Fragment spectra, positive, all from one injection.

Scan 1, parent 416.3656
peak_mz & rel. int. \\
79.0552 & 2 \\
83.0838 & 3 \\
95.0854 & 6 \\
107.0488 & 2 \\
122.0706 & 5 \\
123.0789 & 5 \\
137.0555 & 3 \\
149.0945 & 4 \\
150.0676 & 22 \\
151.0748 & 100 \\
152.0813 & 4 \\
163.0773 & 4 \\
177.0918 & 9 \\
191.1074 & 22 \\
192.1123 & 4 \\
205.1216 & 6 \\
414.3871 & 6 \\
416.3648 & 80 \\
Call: Tentative formulas, best first: C24H51NO2P+ (score 0.09, explains 44%). Small ions: 122.0706 C6H8N3+, 95.0854 C7H11+. Retention 537 s.

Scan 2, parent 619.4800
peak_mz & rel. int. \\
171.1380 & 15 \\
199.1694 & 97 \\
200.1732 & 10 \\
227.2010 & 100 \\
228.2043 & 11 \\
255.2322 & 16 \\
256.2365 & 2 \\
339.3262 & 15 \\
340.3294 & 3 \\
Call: Ion formula probably C34H67O9+. Retention 476 s.
Peak assignments: 339.3262 C22H43O2+; 255.2322 C16H31O2+; 199.1694 C12H23O2+; 171.1380 C10H19O2+

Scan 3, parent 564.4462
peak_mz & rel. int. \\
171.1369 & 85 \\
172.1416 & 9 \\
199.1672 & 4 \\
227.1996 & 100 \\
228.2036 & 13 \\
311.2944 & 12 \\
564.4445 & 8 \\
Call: Tentatively CCCCCCCCCCCC(=O)OCCOCCOCCOCCOCCOC(=O)CCCCCCC or a related isomer (C30H58O8, [M+NH4]+). Class: Glycerolipids. Retention 451 s.
Possible structures for C30H58O8 [M+NH4]+ (probability): CCCCCCCCCCCC(=O)OCCOCCOCCOCCOCCOC(=O)CCCCCCC: 0.60; CCCCCCCCCCCC(=O)OCCOCCOCCOCCOCCOC(=O)C(CC)CCCC: 0.07; something else: 0.33
Peak assignments: 564.4445 C30H62NO8+ (precursor); 311.2944 C20H39O2+; 227.1996 C14H27O2+; 171.1369 C10H19O2+

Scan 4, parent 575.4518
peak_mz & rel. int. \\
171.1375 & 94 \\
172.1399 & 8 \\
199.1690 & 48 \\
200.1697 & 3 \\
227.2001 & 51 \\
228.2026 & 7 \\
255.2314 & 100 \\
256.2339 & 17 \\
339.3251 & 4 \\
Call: Ion formula probably C32H63O8+. Retention 482 s.
Possible structures for C32H62O8 [M+H]+ (probability): CCCCCCCCCCCCCC(=O)OCCOCCOCCOCCOCCOC(=O)CCCCCCC (in silico): 0.16; something else: 0.84
Peak assignments: 339.3251 C22H43O2+; 255.2314 C16H31O2+; 227.2001 C14H27O2+; 199.1690 C12H23O2+; 171.1375 C10H19O2+

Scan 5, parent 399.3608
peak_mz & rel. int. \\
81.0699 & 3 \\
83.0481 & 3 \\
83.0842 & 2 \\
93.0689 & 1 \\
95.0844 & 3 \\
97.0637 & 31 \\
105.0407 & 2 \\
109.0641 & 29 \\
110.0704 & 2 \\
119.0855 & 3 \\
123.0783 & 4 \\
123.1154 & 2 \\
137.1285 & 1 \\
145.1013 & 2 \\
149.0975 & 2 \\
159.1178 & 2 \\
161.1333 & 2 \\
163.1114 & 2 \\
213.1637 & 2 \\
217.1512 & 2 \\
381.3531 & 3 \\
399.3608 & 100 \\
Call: [M+H]+ of C28H46O; best candidate, uncertain: campest-4-en-3-one, CC(C)C(C)CCC(C)C1CCC2C3CCC4=CC(=O)CCC4(C)C3CCC12C. Class: Steroids and steroid derivatives. Retention 544 s.
Possible structures for C28H46O [M+H]+ (probability): campest-4-en-3-one, CC(C)C(C)CCC(C)C1CCC2C3CCC4=CC(=O)CCC4(C)C3CCC12C: 0.67; CCC(C)CCCC(C)C1CCC2C3CCC4=CC(=O)CCC4(C)C3CCC12C: 0.03; something else: 0.30
Peak assignments: 399.3608 C28H47O+ (precursor); 213.1637 C16H21+; 163.1114 C11H15O+; 145.1013 C11H13+; 123.1154 C9H15+; 119.0855 C9H11+; 109.0641 C7H9O+; 97.0637 C6H9O+; 95.0844 C7H11+; 93.0689 C7H9+; 83.0842 C6H11+; 83.0481 C5H7O+; 81.0699 C6H9+

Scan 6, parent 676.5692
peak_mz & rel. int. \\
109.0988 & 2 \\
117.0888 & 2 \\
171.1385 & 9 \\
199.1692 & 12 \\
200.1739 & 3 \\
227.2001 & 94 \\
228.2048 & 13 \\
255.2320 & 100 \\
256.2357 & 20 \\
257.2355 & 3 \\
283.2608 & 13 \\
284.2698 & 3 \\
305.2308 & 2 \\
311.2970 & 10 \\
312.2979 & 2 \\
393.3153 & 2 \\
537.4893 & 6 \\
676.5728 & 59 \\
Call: Tentatively CCCCCCCCCCCCCCCC(=O)OCCOCCOCCOCCOCCOC(=O)CCCCCCCCCCC or a related isomer (C38H74O8, [M+NH4]+). This scan alone may not settle the call. Retention 539 s.
Possible structures for C38H74O8 [M+NH4]+ (probability): CCCCCCCCCCCCCCCC(=O)OCCOCCOCCOCCOCCOC(=O)CCCCCCCCCCC: 0.61; something else: 0.39
Peak assignments: 676.5728 C38H78NO8+ (precursor); 283.2608 C18H35O2+; 255.2320 C16H31O2+; 227.2001 C14H27O2+; 199.1692 C12H23O2+

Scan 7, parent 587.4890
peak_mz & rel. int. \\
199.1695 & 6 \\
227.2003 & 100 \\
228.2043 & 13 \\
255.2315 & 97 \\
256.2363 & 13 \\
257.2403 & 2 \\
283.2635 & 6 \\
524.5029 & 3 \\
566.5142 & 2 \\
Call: Ion formula probably C34H67O7+. Retention 543 s.
Peak assignments: 283.2635 C18H35O2+; 255.2315 C16H31O2+; 227.2003 C14H27O2+; 199.1695 C12H23O2+

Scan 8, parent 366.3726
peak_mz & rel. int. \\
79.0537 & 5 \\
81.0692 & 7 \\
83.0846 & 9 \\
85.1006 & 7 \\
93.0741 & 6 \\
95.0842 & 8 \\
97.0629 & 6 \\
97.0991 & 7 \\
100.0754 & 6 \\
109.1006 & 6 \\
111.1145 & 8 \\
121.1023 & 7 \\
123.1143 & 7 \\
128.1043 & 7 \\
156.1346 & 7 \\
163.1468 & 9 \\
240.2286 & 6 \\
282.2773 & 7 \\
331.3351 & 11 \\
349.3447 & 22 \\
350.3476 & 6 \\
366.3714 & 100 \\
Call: Likely the lipid FA 24:1 amide (C24H47NO, [M+H]+). Retention 503 s.
Peak assignments: 366.3714 C24H48NO+ (precursor); 349.3447 C24H45O+ (loss of NH3); 331.3351 C24H43+ (loss of H2O + NH3); 282.2773 C18H36NO+ (loss of C6H12); 163.1468 C12H19+; 109.1006 C8H13+; 100.0754 C5H10NO+; 95.0842 C7H11+; 85.1006 C6H13+; 83.0846 C6H11+; 81.0692 C6H9+; 79.0537 C6H7+

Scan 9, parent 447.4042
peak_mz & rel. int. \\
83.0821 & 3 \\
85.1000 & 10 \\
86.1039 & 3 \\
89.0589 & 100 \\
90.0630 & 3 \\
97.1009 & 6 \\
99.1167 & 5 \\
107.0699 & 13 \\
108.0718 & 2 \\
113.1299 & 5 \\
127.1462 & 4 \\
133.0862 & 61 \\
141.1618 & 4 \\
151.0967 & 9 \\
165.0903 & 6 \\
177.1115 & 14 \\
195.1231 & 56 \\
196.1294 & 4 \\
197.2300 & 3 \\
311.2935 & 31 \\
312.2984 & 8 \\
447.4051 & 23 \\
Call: Tentatively 2-[2-[2-(2-octadecoxyethoxy)ethoxy]ethoxy]ethanol, CCCCCCCCCCCCCCCCCCOCCOCCOCCOCCO or a related isomer (C26H54O5, [M+H]+). Class: Organooxygen compounds. Retention 469 s.
Possible structures for C26H54O5 [M+H]+ (probability): 2-[2-[2-(2-octadecoxyethoxy)ethoxy]ethoxy]ethanol, CCCCCCCCCCCCCCCCCCOCCOCCOCCOCCO: 0.68; something else: 0.32
Peak assignments: 447.4051 C26H55O5+ (precursor); 151.0967 C6H15O4+; 107.0699 C4H11O3+; 99.1167 C7H15+; 97.1009 C7H13+; 85.1000 C6H13+

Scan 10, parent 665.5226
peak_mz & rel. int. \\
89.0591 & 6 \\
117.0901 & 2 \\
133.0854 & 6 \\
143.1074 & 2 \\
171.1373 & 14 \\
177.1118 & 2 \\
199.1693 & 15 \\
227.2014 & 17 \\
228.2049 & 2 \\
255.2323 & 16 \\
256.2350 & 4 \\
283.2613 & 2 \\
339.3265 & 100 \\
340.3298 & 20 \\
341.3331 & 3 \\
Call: Ion formula probably C36H73O10+. Retention 477 s.

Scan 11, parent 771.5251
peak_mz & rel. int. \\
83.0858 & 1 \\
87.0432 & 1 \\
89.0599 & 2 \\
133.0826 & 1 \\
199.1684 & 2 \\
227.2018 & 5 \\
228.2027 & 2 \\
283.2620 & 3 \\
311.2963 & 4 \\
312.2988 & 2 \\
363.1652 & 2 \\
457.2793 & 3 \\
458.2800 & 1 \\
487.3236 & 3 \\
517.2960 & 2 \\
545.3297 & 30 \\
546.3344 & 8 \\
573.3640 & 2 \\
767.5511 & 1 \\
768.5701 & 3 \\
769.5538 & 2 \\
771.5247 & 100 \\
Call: Ion formula probably C40H76NaO12+. Retention 491 s.
Peak assignments: 771.5247 C40H76NaO12+ (precursor); 573.3640 C30H53O10+; 457.2793 C24H41O8+; 363.1652 C16H27O9+; 283.2620 C18H35O2+; 199.1684 C12H23O2+; 89.0599 C4H9O2+; 87.0432 C4H7O2+

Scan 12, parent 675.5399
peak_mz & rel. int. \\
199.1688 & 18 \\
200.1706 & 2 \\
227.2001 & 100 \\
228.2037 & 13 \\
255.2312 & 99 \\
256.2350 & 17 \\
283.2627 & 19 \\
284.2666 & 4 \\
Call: Ion formula probably C38H75O9+. This ion alone may not settle the call. Retention 534 s.
Peak assignments: 283.2627 C18H35O2+; 255.2312 C16H31O2+; 227.2001 C14H27O2+; 199.1688 C12H23O2+

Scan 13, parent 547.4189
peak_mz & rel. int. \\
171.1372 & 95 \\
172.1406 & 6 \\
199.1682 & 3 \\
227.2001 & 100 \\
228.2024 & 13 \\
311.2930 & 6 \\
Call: Tentatively CCCCCCCCCCCC(=O)OCCOCCOCCOCCOCCOC(=O)CCCCCCC or a related isomer (C30H58O8, [M+H]+). Class: Glycerolipids. Retention 451 s.
Possible structures for C30H58O8 [M+H]+ (probability): CCCCCCCCCCCC(=O)OCCOCCOCCOCCOCCOC(=O)CCCCCCC: 0.70; CCCCCCCCCCCC(=O)OCCOCCOCCOCCOCCOC(=O)C(CC)CCCC: 0.08; something else: 0.22
Peak assignments: 311.2930 C20H39O2+; 227.2001 C14H27O2+; 171.1372 C10H19O2+

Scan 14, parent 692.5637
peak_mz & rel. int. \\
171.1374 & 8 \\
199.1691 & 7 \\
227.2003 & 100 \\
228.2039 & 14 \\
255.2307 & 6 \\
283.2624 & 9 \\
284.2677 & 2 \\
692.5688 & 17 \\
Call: Likely formula C38H74O9 ([M+NH4]+, ion C38H78NO9+). This scan alone may not settle the call. Retention 506 s.
Possible structures for C38H74O9 [M+NH4]+ (probability): CCCCCCCCCCCCCC(=O)OCCOCCOCCOCCOCCOCCOC(=O)CCCCCCCCCCC (in silico): 0.16; something else: 0.84
Peak assignments: 692.5688 C38H78NO9+ (precursor); 283.2624 C18H35O2+; 255.2307 C16H31O2+; 227.2003 C14H27O2+; 199.1691 C12H23O2+; 171.1374 C10H19O2+

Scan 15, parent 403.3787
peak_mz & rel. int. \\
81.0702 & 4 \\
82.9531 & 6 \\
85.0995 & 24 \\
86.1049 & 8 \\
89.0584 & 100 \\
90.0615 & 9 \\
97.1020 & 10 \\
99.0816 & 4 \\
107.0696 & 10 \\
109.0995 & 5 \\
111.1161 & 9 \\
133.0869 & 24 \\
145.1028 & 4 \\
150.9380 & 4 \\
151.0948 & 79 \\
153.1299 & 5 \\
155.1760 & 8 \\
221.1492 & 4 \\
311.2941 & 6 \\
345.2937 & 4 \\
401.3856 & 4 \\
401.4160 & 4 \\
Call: Small ions: 111.1161 C8H15+, 107.0696 C4H11O3+, 89.0584 C4H9O2+. Commonly read as 89.0584 (polyethylene glycol unit), though other structures fit. Retention 473 s.

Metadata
Organism or sample type: Homo sapiens
Instrument: maXis
Method: maXis QTOF LC-MS
Study: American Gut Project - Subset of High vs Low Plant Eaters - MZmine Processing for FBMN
